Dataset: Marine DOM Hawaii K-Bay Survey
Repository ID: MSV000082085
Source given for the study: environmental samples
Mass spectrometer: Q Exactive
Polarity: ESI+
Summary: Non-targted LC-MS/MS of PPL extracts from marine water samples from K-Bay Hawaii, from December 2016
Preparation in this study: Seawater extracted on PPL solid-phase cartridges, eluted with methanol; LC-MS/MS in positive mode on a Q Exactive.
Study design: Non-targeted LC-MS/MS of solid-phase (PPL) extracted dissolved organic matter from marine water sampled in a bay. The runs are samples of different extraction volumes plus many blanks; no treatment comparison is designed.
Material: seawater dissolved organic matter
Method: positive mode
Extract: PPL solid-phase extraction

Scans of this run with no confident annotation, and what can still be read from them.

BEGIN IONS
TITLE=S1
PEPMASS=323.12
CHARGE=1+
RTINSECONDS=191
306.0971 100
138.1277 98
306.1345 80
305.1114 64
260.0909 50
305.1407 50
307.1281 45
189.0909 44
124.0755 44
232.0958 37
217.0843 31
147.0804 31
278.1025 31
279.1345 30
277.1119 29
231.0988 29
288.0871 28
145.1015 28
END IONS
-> Small ions: 145.1015 C11H13+, 138.1277 C9H16N+.

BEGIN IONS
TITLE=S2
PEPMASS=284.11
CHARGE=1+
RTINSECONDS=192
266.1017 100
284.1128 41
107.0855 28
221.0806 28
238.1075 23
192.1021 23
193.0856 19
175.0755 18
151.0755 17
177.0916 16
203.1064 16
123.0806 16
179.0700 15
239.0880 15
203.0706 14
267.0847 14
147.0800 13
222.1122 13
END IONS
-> Small ions: 123.0806 C8H11O+, 107.0855 C8H11+.

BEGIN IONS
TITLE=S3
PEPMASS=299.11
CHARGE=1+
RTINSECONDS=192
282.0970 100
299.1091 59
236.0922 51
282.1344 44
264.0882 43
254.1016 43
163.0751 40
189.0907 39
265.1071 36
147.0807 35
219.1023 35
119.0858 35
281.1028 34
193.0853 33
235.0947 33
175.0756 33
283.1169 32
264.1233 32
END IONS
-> Likely calcium adduct ion: CaC8H23N2O7+. Estimated probability 0.57.
